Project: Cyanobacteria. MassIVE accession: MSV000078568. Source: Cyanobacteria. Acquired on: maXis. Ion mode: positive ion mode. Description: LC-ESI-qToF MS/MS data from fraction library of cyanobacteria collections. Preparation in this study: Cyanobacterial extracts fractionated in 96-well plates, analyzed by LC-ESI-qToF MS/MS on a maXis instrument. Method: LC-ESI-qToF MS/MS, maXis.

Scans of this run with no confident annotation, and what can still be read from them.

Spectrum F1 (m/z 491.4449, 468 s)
93.0710 = 10 [C7H9+], 121.1030 = 9 [C9H13+], 123.1153 = 18 [C9H15+], 124.1177 = 10, 135.1184 = 10 [C10H15+], 136.1127 = 12, 137.1316 = 12 [C10H17+], 139.0400 = 9 [C7H7O3+], 145.0984 = 10, 146.9888 = 12, 147.0612 = 9, 182.0821 = 9, 189.1699 = 11, 237.2211 = 38 [C16H29O+], 249.1488 = 10, 251.0687 = 10, 264.1648 = 10, 267.0288 = 10, 275.2709 = 9 [C20H35+], 311.0624 = 12, 311.1888 = 9, 342.3505 = 9, 350.2205 = 9, 351.2546 = 12, 360.1979 = 9, 362.3806 = 10, 363.1085 = 9, 406.3168 = 9, 429.3984 = 9, 455.4219 = 14 [C32H55O+ (loss of 2 H2O)], 473.4356 = 100 [C32H57O2+ (loss of H2O)], 474.4278 = 49, 475.4521 = 10, 488.3577 = 10, 489.3260 = 12, 491.4458 = 49 [precursor]
Interpretation: Ion formula probably C32H59O3+. Confidence 0.57.

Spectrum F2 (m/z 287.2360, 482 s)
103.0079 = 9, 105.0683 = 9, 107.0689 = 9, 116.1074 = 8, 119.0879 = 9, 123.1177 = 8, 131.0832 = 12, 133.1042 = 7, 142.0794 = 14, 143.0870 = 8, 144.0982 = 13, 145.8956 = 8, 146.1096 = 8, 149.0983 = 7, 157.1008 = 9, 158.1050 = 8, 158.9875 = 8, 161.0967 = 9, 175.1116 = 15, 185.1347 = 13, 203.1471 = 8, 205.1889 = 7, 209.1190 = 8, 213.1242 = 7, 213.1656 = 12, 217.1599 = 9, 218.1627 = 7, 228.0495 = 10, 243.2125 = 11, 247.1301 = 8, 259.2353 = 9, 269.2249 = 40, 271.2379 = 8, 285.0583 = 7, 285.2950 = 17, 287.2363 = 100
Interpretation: Ion formula probably C20H31O+.

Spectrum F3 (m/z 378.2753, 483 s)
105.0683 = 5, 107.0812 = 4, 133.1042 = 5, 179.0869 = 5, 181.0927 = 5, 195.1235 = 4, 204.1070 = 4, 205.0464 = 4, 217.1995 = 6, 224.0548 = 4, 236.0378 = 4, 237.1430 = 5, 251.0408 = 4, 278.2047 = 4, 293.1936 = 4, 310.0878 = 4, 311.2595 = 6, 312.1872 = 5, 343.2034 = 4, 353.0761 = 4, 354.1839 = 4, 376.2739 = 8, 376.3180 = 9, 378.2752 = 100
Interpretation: Ion formula probably C24H37NNaO+. Another ion of the same compound would help confirm this.

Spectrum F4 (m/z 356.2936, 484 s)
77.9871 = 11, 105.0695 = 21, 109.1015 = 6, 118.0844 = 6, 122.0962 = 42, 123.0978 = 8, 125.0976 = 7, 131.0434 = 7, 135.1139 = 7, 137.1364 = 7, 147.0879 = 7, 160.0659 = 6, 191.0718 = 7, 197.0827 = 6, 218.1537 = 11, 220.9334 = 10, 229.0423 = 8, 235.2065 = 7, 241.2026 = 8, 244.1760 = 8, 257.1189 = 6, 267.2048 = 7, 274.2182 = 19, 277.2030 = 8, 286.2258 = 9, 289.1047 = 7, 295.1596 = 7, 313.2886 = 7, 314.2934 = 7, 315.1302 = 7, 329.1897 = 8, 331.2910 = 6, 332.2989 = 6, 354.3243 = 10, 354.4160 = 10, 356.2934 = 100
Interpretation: Ion formula probably C24H38NO+. A better scan would help confirm this.

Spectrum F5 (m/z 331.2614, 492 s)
107.0848 = 10 [C8H11+], 109.0986 = 10, 115.0546 = 5 [C9H7+], 121.1015 = 14 [C9H13+], 132.0980 = 5, 133.1018 = 5 [C10H13+], 135.1155 = 8 [C10H15+], 137.1364 = 5, 138.9745 = 6, 148.1228 = 6, 161.1318 = 5 [C12H17+], 167.1064 = 5 [C10H15O2+], 174.0515 = 5, 187.1471 = 9 [C14H19+], 189.1591 = 5, 193.1628 = 8, 194.1321 = 5, 195.1378 = 6 [C12H19O2+], 199.1500 = 7 [C15H19+], 203.1441 = 5 [C14H19O+], 203.1753 = 7, 207.1390 = 6 [C13H19O2+], 209.1543 = 6 [C13H21O2+], 235.1678 = 9 [C15H23O2+ (loss of C7H12)], 241.2180 = 5 [C15H29O2+ (loss of C7H6)], 247.1675 = 9 [C16H23O2+ (loss of C6H12)], 249.1827 = 6 [C16H25O2+ (loss of C6H10)], 250.1836 = 7, 253.1926 = 5 [C19H25+ (loss of C3H10O2)], 261.0720 = 5, 261.1853 = 8 [C17H25O2+ (loss of C5H10)], 297.1769 = 6, 329.0850 = 14, 329.1747 = 7, 329.2457 = 6, 331.2646 = 100 [precursor]
Interpretation: Ion formula probably C22H35O2+. Confidence 0.87.

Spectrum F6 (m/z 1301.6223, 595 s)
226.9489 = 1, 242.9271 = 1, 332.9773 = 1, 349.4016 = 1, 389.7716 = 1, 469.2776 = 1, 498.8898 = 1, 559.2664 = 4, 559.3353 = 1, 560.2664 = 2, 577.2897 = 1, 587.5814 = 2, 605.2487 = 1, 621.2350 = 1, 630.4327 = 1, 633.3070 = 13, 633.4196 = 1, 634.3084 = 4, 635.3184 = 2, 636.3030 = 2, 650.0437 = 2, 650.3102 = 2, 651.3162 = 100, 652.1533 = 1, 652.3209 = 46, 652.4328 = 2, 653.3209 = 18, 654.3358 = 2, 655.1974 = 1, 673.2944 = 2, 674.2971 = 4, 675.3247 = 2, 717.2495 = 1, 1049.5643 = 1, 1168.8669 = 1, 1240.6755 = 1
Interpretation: Ion formula probably C76H85N8O12+. Another ion of the same compound would help confirm this. Much of the strong signal is not assigned to this ion.

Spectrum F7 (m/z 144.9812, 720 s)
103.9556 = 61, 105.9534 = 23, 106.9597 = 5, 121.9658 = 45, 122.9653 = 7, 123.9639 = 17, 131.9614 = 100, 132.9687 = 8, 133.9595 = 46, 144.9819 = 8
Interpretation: Likely inorganic or metal-containing ion. Confidence 0.80.
